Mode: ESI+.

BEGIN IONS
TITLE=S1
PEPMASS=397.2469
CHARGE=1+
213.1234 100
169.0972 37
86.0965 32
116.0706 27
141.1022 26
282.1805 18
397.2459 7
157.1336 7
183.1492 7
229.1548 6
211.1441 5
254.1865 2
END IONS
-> Best ion formula, uncertain: C19H33N4O5+. This scan alone may not settle the call. Confidence 0.55. Observed at 113 s.

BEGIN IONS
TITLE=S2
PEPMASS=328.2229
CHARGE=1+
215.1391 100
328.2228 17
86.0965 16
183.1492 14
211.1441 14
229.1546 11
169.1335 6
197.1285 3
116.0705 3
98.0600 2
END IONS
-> Assigned ions: 215.1391 C10H19N2O3+, 86.0965 C5H12N+. Tentatively CCC(C)C(NC(=O)C1CCCN1C(=O)C(N)C(C)C)C(=O)O or a related isomer (C16H29N3O4, [M+H]+). Confidence 0.52. Observed at 113 s.
Possible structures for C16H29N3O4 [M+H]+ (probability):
- 0.28 Ile-Pro-Val, CCC(C)C(N)C(=O)N1CCCC1C(=O)NC(C(=O)O)C(C)C
- 0.14 Leu-Pro-Val, CC(C)CC(N)C(=O)N1CCCC1C(=O)NC(C(=O)O)C(C)C
- 0.08 Diprotin B, CC(C)CC(NC(=O)C1CCCN1C(=O)C(N)C(C)C)C(=O)O
- 0.06 CCC(C)C(NC(=O)C1CCCN1C(=O)C(N)C(C)C)C(=O)O
- 0.44 not listed

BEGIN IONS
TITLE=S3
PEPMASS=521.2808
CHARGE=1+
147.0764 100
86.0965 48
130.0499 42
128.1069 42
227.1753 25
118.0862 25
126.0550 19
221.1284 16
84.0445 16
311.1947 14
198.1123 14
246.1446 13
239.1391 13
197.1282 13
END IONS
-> Best ion formula, uncertain: C22H41N4O10+. This spectrum alone may not be enough to confirm it. Confidence 0.51. Observed at 114 s.

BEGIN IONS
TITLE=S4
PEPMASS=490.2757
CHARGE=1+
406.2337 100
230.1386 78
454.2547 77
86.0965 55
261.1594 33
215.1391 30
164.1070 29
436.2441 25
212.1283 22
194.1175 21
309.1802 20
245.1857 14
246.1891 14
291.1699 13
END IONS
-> Precursor loses 2 H2O to 454.2547, 3 H2O to 436.2441. C22H40N3O9+; most likely C22H39N3O9 as [M+H]+. No structure assigned. Likely class: Carboxylic acids and derivatives. Confidence 0.79. Observed at 114 s.

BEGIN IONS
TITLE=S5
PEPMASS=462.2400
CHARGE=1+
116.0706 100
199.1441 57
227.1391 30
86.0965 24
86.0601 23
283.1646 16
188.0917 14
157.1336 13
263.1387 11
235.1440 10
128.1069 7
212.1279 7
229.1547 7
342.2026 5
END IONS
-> By mass alone: 116.0706 C5H10NO2+, 86.0965 C5H12N+, 86.0601 C4H8NO+. Observed at 115 s.

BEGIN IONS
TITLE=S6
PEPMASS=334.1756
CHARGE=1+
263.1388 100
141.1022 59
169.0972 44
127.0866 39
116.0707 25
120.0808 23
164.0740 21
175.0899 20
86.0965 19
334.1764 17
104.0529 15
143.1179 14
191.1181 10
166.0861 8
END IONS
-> [M+H]+ of C17H23N3O4; probably Ala-Pro-Phe, CC(N)C(=O)N1CCCC1C(=O)NC(Cc1ccccc1)C(=O)O or a near isomer. Confidence 0.71. Observed at 116 s.
Possible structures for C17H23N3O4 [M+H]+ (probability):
- 0.71 Ala-Pro-Phe, CC(N)C(=O)N1CCCC1C(=O)NC(Cc1ccccc1)C(=O)O
- 0.29 not listed

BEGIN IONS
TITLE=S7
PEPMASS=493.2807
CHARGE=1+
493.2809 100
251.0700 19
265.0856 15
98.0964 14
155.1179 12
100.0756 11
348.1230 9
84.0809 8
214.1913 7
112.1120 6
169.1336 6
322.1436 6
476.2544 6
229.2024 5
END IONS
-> Precursor loses NH3 to 476.2544. Tentatively O=C1C2c3cc(ccc3OC2c2ccc(O)cc2)C2CC(O)=NCCCN1CCCCNCCCN2 or a related isomer (C28H36N4O4, [M+H]+). Confidence 0.50. Observed at 118 s.
Possible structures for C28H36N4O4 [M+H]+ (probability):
- 0.28 O=C1C2c3cc(ccc3OC2c2ccc(O)cc2)C2CC(O)=NCCCN1CCCCNCCCN2
- 0.17 O=C1CC2NCCCNCCCCN(CCCN1)C(=O)C=Cc1ccc(O)c(c1)Oc1ccc2cc1
- 0.05 O=C1CC2NCCCCNCCCN(CCCN1)C(=O)C1c3cc2ccc3OC1c1ccc(O)cc1
- 0.04 O=C1CC2NCCCNCCCCN(CCCN1)C(=O)C1c3c(cccc32)OC1c1ccc(O)cc1
- 0.46 not listed

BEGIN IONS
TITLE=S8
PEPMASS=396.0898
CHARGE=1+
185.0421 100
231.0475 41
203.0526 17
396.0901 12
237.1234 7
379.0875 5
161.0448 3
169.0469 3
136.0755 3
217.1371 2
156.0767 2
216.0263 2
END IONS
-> Fragment formulas: 231.0475 C7H12NaO7+, 203.0526 C6H12NaO6+, 185.0421 C6H10NaO5+. [M+Na]+ of C15H19NO10; probably DIMBOA + O-Hex, COc1ccc2c(c1)OC(OC1OC(CO)C(O)C(O)C1O)C(=O)N2O or a near isomer. Confidence 0.85. Observed at 118 s.
Possible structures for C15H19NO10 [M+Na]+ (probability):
- 0.85 DIMBOA + O-Hex, COc1ccc2c(c1)OC(OC1OC(CO)C(O)C(O)C1O)C(=O)N2O
- 0.15 not listed

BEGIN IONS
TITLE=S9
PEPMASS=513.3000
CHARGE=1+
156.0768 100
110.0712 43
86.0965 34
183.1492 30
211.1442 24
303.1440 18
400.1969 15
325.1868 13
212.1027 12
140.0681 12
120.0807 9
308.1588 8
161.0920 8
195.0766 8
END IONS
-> By mass alone: 161.0920 C6H13N2O3+, 120.0807 C8H10N+, 86.0965 C5H12N+. Observed at 119 s.

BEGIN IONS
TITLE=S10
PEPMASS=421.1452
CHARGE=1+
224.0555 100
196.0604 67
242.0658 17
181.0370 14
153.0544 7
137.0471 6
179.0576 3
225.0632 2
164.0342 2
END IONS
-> [M+NH4]+ of C16H21NO11; probably COc1ccc2c(c1OC)OC(OC1OC(CO)C(O)C(O)C1O)C(=O)N2O or a near isomer. Likely class: Organooxygen compounds. Confidence 0.72. Observed at 119 s.
Possible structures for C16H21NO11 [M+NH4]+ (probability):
- 0.72 COc1ccc2c(c1OC)OC(OC1OC(CO)C(O)C(O)C1O)C(=O)N2O
- 0.28 not listed

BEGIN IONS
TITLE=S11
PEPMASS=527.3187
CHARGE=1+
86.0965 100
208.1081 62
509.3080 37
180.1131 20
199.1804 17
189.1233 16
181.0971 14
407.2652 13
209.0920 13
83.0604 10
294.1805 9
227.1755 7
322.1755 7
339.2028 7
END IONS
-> Precursor loses H2O to 509.3080. C24H43N6O7+; most likely C24H42N6O7 as [M+H]+. No structure assigned. Confidence 0.83. Observed at 120 s.

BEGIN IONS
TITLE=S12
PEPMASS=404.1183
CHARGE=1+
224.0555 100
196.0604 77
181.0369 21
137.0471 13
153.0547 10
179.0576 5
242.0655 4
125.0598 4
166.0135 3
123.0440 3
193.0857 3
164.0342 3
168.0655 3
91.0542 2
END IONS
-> Precursor loses C6H12O6 to 224.0555. Tentatively COc1ccc2c(c1OC)OC(OC1OC(CO)C(O)C(O)C1O)C(=O)N2O or a related isomer (C16H21NO11, [M+H]+). Confidence 0.58. Observed at 120 s.
Possible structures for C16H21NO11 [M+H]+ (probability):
- 0.58 COc1ccc2c(c1OC)OC(OC1OC(CO)C(O)C(O)C1O)C(=O)N2O
- 0.03 COc1cc2c(cc1OC)N(O)C(=O)C(OC1OC(CO)C(O)C(O)C1O)O2 (in silico)
- 0.39 not listed

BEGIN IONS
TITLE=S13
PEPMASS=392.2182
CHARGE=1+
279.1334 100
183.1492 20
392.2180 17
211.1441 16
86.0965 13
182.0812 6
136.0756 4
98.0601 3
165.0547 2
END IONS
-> Fragments: 279.1334 C14H19N2O4+, 211.1441 C11H19N2O2+, 183.1492 C10H19N2O+. Tentatively Ile-Pro-Tyr, CCC(C)C(N)C(=O)N1CCCC1C(=O)NC(Cc1ccc(O)cc1)C(=O)O or a related isomer (C20H29N3O5, [M+H]+). Confidence 0.53. Observed at 120 s.
Possible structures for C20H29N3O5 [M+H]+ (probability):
- 0.19 Ile-Pro-Tyr, CCC(C)C(N)C(=O)N1CCCC1C(=O)NC(Cc1ccc(O)cc1)C(=O)O
- 0.18 Leu-Pro-Tyr, CC(C)CC(N)C(=O)N1CCCC1C(=O)NC(Cc1ccc(O)cc1)C(=O)O
- 0.63 not listed

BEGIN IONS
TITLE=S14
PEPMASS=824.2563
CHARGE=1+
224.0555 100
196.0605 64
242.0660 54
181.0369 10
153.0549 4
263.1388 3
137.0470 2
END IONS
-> Best ion formula, uncertain: C32H46N3O22+. Another ion of the same compound would help confirm this. Confidence 0.89. Observed at 121 s.

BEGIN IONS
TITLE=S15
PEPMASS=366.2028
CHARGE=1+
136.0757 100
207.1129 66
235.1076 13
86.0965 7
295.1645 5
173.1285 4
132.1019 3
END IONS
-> Fragments: 295.1645 C15H23N2O4+, 235.1076 C12H15N2O3+, 207.1129 C11H15N2O2+, 136.0757 C8H10NO+, 86.0965 C5H12N+. Tentatively Ala-Tyr-Leu, CC(C)CC(NC(=O)C(Cc1ccc(O)cc1)NC(=O)C(C)N)C(=O)O or a related isomer (C18H27N3O5, [M+H]+). Confidence 0.52. Observed at 122 s.

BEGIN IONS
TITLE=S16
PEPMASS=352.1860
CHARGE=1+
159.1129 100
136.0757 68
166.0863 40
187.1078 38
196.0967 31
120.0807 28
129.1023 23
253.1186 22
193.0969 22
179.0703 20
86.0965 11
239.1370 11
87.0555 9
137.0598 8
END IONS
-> Tentatively Val-Ser-Phe, CC(C)C(N)C(=O)NC(CO)C(=O)NC(Cc1ccccc1)C(=O)O or a related isomer (C17H25N3O5, [M+H]+). Confidence 0.61. Observed at 123 s.
Possible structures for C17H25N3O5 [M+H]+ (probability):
- 0.61 Val-Ser-Phe, CC(C)C(N)C(=O)NC(CO)C(=O)NC(Cc1ccccc1)C(=O)O
- 0.03 Ser-Val-Phe, CC(C)C(NC(=O)C(N)CO)C(=O)NC(Cc1ccccc1)C(=O)O
- 0.36 not listed

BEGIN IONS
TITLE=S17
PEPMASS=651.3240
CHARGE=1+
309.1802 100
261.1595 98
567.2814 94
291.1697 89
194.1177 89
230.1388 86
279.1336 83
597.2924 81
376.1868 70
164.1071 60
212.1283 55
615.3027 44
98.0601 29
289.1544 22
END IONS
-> Precursor loses 2 H2O to 615.3027, 3 H2O to 597.2924. Main product ions: 309.1802 C16H25N2O4+, 291.1697 C16H23N2O3+, 261.1595 C15H21N2O2+, 194.1177 C11H16NO2+. C31H47N4O11+; most likely C31H46N4O11 as [M+H]+. No structure assigned. Confidence 0.81. Observed at 125 s.

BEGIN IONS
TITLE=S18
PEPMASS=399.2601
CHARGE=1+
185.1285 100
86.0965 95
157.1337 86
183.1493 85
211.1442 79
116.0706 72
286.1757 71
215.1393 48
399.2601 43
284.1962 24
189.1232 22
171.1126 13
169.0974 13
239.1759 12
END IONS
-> Main product ions: 211.1442 C11H19N2O2+, 185.1285 C9H17N2O2+, 183.1493 C10H19N2O+, 157.1337 C8H17N2O+, 116.0706 C5H10NO2+, 86.0965 C5H12N+. Tentatively CCC(C)C(N)C(=O)NC(C)C(=O)NC(C(=O)N1CCCC1C(=O)O)C(C)C or a related isomer (C19H34N4O5, [M+H]+). Confidence 0.50. Observed at 126 s.

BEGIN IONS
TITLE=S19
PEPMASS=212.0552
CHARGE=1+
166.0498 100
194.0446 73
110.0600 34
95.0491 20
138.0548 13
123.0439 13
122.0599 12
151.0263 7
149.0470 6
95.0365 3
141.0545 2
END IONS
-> Precursor loses H2O to 194.0446, CH2O2 to 166.0498, C2H2O3 to 138.0548. [M+H]+ of C9H9NO5, probably DIMBOA, COc1ccc2c(c1)OC(O)C(=O)N2O. Confidence 0.80. Observed at 126 s.
Possible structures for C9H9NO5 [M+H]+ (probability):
- 0.80 DIMBOA, COc1ccc2c(c1)OC(O)C(=O)N2O
- 0.20 not listed

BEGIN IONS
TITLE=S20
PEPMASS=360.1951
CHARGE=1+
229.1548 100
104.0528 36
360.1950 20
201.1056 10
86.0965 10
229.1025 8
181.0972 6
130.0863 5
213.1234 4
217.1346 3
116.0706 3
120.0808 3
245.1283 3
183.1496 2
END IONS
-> Tentatively Met-Pro-Ile, CCC(C)C(NC(=O)C1CCCN1C(=O)C(N)CCSC)C(=O)O or a related isomer (C16H29N3O4S, [M+H]+). Confidence 0.52. Observed at 126 s.
Possible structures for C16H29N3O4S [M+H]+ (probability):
- 0.22 Met-Pro-Ile, CCC(C)C(NC(=O)C1CCCN1C(=O)C(N)CCSC)C(=O)O
- 0.17 Met-Pro-Leu, CSCCC(N)C(=O)N1CCCC1C(=O)NC(CC(C)C)C(=O)O
- 0.61 not listed

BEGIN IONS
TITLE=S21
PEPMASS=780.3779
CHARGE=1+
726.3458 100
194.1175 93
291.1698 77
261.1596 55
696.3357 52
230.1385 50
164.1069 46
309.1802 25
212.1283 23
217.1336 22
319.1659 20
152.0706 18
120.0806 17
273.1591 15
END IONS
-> Precursor loses 3 H2O to 726.3458. By mass alone: 120.0806 C8H10N+. Observed at 127 s.

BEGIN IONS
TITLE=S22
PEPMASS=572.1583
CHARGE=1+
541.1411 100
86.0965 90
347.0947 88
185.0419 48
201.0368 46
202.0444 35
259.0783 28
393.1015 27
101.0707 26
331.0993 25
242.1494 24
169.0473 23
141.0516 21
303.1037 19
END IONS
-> Best ion formula, uncertain: C22H31NNaO15+. Confidence 0.64. Observed at 128 s.

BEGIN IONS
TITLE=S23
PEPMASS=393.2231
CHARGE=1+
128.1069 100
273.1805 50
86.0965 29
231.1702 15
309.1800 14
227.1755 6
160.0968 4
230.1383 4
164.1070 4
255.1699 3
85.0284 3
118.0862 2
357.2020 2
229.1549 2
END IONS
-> Precursor loses C6H10O5 to 231.1702. Fragment formulas: 273.1805 C13H25N2O4+, 128.1069 C7H14NO+. C17H33N2O8+; most likely C17H32N2O8 as [M+H]+. No structure assigned. Confidence 0.86. Observed at 128 s.

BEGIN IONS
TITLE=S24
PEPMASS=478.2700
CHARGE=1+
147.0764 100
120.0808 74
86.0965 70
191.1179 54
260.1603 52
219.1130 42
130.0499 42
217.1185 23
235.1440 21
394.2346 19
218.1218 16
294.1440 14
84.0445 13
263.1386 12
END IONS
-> By mass alone: 130.0499 C5H8NO3+, 120.0808 C8H10N+, 86.0965 C5H12N+. Candidate ion formulas, none certain: C28H36N3O4+ 0.19. Observed at 128 s.

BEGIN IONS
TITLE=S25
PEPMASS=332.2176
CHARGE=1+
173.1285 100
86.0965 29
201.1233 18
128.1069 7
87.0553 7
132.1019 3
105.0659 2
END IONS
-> Tentatively Ser-Ile-Leu, CCC(C)C(NC(=O)C(N)CO)C(=O)NC(CC(C)C)C(=O)O or a related isomer (C15H29N3O5, [M+H]+). Confidence 0.51. Observed at 129 s.
Possible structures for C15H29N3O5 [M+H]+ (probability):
- 0.16 Ser-Ile-Ile, CCC(C)C(NC(=O)C(NC(=O)C(N)CO)C(C)CC)C(=O)O
- 0.10 Ser-Ile-Leu, CCC(C)C(NC(=O)C(N)CO)C(=O)NC(CC(C)C)C(=O)O
- 0.04 Ser-Leu-Leu, CC(C)CC(NC(=O)C(CC(C)C)NC(=O)C(N)CO)C(=O)O
- 0.04 Ser-Leu-Ile, CCC(C)C(NC(=O)C(CC(C)C)NC(=O)C(N)CO)C(=O)O
- 0.66 not listed

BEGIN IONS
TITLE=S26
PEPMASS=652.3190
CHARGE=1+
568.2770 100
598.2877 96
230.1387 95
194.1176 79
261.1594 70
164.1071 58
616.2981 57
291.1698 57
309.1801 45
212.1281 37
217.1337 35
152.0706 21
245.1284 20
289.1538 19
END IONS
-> Precursor loses 2 H2O to 616.2981, 3 H2O to 598.2877. C30H46N5O11+; most likely C30H45N5O11 as [M+H]+. No structure assigned. Confidence 0.73. Observed at 130 s.

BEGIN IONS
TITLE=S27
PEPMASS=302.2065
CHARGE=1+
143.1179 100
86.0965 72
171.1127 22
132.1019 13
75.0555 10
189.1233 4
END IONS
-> Tentatively Gly-Leu-Ile, CCC(C)C(NC(=O)C(CC(C)C)NC(=O)CN)C(=O)O or a related isomer (C14H27N3O4, [M+H]+). Confidence 0.50. Observed at 130 s.
Possible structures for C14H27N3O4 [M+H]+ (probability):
- 0.17 Gly-Ile-Ile, CCC(C)C(NC(=O)C(NC(=O)CN)C(C)CC)C(=O)O
- 0.05 Gly-Leu-Ile, CCC(C)C(NC(=O)C(CC(C)C)NC(=O)CN)C(=O)O
- 0.04 Gly-Ile-Leu, CCC(C)C(NC(=O)CN)C(=O)NC(CC(C)C)C(=O)O
- 0.74 not listed

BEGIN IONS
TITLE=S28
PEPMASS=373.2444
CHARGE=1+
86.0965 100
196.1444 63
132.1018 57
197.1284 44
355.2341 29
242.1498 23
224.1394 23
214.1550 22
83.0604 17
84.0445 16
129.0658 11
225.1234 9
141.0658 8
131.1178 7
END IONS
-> Precursor loses H2O to 355.2341. Fragments: 196.1444 C10H18N3O+, 132.1018 C6H14NO2+, 86.0965 C5H12N+. Tentatively Gln-Leu-Ile, CCC(C)C(NC(=O)C(CC(C)C)NC(=O)C(N)CCC(N)=O)C(=O)O or a related isomer (C17H32N4O5, [M+H]+). Confidence 0.52. Observed at 131 s.
Possible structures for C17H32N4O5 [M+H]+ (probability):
- 0.08 Gln-Ile-Leu, CCC(C)C(NC(=O)C(N)CCC(N)=O)C(=O)NC(CC(C)C)C(=O)O
- 0.05 Gln-Leu-Ile, CCC(C)C(NC(=O)C(CC(C)C)NC(=O)C(N)CCC(N)=O)C(=O)O
- 0.05 Gln-Leu-Leu, CC(C)CC(NC(=O)C(CC(C)C)NC(=O)C(N)CCC(N)=O)C(=O)O
- 0.82 not listed

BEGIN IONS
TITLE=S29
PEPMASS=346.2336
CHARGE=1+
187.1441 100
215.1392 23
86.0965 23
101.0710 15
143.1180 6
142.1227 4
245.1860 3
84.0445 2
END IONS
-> Tentatively Thr-Ile-Leu, CCC(C)C(NC(=O)C(N)C(C)O)C(=O)NC(CC(C)C)C(=O)O or a related isomer (C16H31N3O5, [M+H]+). Likely class: Polypeptides. Confidence 0.51. Observed at 132 s.
Possible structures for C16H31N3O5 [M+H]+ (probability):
- 0.09 Thr-Ile-Leu, CCC(C)C(NC(=O)C(N)C(C)O)C(=O)NC(CC(C)C)C(=O)O
- 0.05 Thr-Ile-Ile, CCC(C)C(NC(=O)C(NC(=O)C(N)C(C)O)C(C)CC)C(=O)O
- 0.05 Thr-Leu-Leu, CC(C)CC(NC(=O)C(CC(C)C)NC(=O)C(N)C(C)O)C(=O)O
- 0.04 Thr-Leu-Ile, CCC(C)C(NC(=O)C(CC(C)C)NC(=O)C(N)C(C)O)C(=O)O
- 0.77 not listed

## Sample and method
Source: Zea mays, Bacillus subtilis
Acquired on: Q-Exactive
Preparation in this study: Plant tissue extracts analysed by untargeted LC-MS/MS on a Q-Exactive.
Sample metadata: time: time point T1; material: seed
Project: Corn Time Laps II
